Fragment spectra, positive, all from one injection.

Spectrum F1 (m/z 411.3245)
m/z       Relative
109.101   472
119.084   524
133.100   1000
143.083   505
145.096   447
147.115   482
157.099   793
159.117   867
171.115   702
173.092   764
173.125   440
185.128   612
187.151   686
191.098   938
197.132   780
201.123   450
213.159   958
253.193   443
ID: Ion formula probably C28H43O2+. Some main peaks are unassigned, so the spectrum may be mixed. RT 7.5 min.

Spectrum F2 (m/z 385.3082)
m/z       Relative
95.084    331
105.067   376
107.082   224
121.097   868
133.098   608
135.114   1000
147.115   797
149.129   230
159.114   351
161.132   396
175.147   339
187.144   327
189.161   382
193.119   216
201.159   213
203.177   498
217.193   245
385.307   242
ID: Composition C26H41O2+; not identified further. Some main peaks are unassigned, so the spectrum may be mixed. RT 7.5 min.

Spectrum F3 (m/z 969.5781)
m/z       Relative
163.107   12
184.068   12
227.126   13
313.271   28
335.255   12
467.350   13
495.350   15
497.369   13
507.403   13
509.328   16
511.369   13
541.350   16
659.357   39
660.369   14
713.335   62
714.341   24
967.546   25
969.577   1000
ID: Small ions: 163.107 C6H15N2O3+. Formula: undetermined. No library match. RT 7.5 min.

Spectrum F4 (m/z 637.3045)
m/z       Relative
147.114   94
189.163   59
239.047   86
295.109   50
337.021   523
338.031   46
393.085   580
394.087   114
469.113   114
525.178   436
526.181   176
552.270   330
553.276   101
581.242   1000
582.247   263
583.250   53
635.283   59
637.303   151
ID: Ion formula probably C33H51O8P2+. RT 7.6 min.
Peaks:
- 189.163 C14H21+
- 239.047 C11H12O4P+
- 295.109 C15H20O4P+
- 393.085 C15H23O8P2+
- 525.178 C25H35O8P2+
- 581.242 C29H43O8P2+ (loss of C4H8)
- 637.303 precursor
Possible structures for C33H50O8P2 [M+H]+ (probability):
- CC(C)(C)c1ccc(OP2(=O)OCC3(CO2)COP(=O)(Oc2ccc(C(C)(C)C)cc2C(C)(C)C)OC3)c(C(C)(C)C)c1: 47%
- none of these: 53%

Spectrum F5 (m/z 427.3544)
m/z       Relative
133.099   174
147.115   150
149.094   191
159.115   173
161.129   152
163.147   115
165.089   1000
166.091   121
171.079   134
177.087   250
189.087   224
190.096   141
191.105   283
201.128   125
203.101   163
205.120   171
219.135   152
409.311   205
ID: Ion formula probably C29H47O2+. This scan alone may not settle the call. Some main peaks are unassigned, so the spectrum may be mixed. RT 7.6 min.

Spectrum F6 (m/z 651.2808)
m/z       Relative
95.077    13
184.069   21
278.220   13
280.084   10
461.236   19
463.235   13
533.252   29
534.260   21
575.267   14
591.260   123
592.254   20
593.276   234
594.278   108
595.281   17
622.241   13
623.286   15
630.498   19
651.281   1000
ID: Ion formula probably C37H39N4O7+. This scan alone may not settle the call. RT 7.6 min.
Peaks:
- 575.267 C35H35N4O4+ (loss of C2H4O3)
- 591.260 C35H35N4O5+ (loss of C2H4O2)
- 593.276 C35H37N4O5+ (loss of C2H2O2)
- 623.286 C36H39N4O6+ (loss of CO)
- 651.281 precursor

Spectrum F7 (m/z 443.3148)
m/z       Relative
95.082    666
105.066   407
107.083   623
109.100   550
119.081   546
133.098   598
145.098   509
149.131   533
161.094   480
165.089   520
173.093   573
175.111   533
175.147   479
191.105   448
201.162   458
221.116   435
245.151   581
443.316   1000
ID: Composition C28H43O4+; not identified further. Some main peaks are unassigned, so the spectrum may be mixed. RT 7.6 min.

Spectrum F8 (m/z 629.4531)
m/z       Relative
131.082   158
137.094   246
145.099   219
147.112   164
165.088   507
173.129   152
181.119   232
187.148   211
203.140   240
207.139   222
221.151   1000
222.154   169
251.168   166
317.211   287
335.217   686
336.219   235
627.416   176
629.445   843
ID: Small ions: 147.112 C6H15N2O2+, 131.082 C5H11N2O2+. Formula: undetermined. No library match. RT 7.7 min.

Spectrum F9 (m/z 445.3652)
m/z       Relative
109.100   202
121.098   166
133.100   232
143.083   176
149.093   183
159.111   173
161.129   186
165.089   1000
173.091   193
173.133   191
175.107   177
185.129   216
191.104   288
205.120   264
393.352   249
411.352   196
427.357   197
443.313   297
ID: Ion formula probably C29H49O3+. This scan alone may not settle the call. Some main peaks are unassigned, so the spectrum may be mixed. RT 7.7 min.

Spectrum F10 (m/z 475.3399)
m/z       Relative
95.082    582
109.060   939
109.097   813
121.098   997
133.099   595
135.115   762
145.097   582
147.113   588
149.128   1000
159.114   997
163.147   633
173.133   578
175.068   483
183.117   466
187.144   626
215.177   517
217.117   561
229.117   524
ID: Ion formula probably C29H47O5+. Some main peaks are unassigned, so the spectrum may be mixed. RT 7.7 min.

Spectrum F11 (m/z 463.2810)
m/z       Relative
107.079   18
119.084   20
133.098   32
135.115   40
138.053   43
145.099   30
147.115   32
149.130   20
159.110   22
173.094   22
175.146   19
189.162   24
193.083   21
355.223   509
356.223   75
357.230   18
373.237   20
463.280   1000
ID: Ion formula probably C28H40NaO4+. RT 7.8 min.
Peaks:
- 173.094 C10H14NaO+
- 193.083 C9H14NaO3+
- 355.223 C21H32NaO3+
- 463.280 precursor

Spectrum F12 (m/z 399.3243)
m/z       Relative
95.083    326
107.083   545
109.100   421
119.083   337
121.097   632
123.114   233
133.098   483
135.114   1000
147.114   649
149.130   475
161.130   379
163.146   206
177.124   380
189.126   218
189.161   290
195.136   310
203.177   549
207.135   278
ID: Ion formula probably C27H43O2+. This scan alone may not settle the call. Some main peaks are unassigned, so the spectrum may be mixed. RT 7.8 min.

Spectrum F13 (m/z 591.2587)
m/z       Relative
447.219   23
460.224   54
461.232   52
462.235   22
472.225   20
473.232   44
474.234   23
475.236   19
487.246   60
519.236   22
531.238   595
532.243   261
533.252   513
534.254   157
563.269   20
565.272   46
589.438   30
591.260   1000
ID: C35H35N4O5+; most likely C35H34N4O5 as [M+H]+. No structure assigned. This scan alone may not settle the call. RT 7.8 min.
Peaks:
- 531.238 C33H31N4O3+ (loss of C2H4O2)
- 533.252 C33H33N4O3+ (loss of C2H2O2)
- 591.260 precursor

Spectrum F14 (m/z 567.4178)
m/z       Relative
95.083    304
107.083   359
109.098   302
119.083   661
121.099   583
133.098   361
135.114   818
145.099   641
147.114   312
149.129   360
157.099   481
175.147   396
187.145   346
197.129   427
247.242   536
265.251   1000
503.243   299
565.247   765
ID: Composition C40H55O2+; not identified further. Some main peaks are unassigned, so the spectrum may be mixed. RT 7.8 min.

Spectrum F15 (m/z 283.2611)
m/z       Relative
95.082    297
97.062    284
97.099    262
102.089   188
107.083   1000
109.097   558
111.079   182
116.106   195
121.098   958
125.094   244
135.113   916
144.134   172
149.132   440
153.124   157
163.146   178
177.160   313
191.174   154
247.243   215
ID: Composition C18H35O2+; not identified further. This scan alone may not settle the call. Some main peaks are unassigned, so the spectrum may be mixed. RT 7.8 min.

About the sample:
Species: Atta texana
Acquired on: maXis
Sample metadata: material: fungus garden; method: C18 reversed phase LC, maXis Q-TOF, ESI positive; setting: fungus garden layer A; extract: dichloromethane-methanol (2:1)
Title: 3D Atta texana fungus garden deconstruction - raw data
Keywords: Atta texana, Fungus-growing Atta texana
